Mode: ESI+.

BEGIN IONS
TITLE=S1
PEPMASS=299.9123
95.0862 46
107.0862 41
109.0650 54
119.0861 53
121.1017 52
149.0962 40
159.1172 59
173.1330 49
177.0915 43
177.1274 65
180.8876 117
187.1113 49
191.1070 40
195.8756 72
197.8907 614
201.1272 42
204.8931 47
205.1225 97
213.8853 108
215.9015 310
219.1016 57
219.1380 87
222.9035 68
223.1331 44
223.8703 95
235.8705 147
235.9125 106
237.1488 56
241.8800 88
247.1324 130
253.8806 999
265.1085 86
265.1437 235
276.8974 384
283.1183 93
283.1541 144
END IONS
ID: Likely inorganic or metal-containing ion. This scan alone may not settle the call. Confidence 0.78. It comes off at 812 s.

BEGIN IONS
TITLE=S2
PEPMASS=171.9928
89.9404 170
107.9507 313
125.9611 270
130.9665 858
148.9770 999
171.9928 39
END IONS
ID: Likely inorganic or metal-containing ion. Confidence 0.80. It comes off at 812 s.

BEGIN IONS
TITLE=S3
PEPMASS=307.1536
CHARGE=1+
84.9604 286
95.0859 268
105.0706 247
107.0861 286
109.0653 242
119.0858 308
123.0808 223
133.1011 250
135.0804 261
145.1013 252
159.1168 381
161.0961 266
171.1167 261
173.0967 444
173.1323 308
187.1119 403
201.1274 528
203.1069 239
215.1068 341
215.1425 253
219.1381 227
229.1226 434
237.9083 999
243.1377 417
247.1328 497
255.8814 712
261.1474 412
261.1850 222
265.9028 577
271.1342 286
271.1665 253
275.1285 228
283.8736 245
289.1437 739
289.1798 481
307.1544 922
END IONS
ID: Ion formula C17H23O5+; adduct and structure open. Confidence 0.99. It comes off at 812 s.
Peak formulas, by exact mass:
  307.1544 C17H23O5+ (precursor)
  289.1437 C17H21O4+
  275.1285 C16H19O4+
  271.1342 C17H19O3+
  247.1328 C15H19O3+
  243.1377 C16H19O2+
  229.1226 C15H17O2+
  219.1381 C14H19O2+
  215.1425 C15H19O+
  215.1068 C14H15O2+
  203.1069 C13H15O2+
  201.1274 C14H17O+
  173.1323 C13H17+
  171.1167 C13H15+
  119.0858 C9H11+
  109.0653 C7H9O+
  107.0861 C8H11+
  105.0706 C8H9+
  95.0859 C7H11+
Possible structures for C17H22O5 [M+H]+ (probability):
  Tenulin, CC1CC2OC(=O)C3(C)C2C(OC3(C)O)C2(C)C(=O)C=CC12, p=23%
  Confertiflorin, C=C1C(=O)OC2C1C(OC(C)=O)CC(C)C1CCC(=O)C12C, p=4%
  Naematolon, C=C1C(=O)C(OC(C)=O)C=C(C)C(=O)C(O)C2C1CC2(C)C, p=4%
  other, p=69%

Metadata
Source given for the study: environmental samples
Mass spectrometer: Q Exactive
Preparation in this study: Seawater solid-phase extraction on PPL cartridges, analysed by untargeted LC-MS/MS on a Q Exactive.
Extract: PPL solid-phase extraction
Material: coastal sea water DOM
Title: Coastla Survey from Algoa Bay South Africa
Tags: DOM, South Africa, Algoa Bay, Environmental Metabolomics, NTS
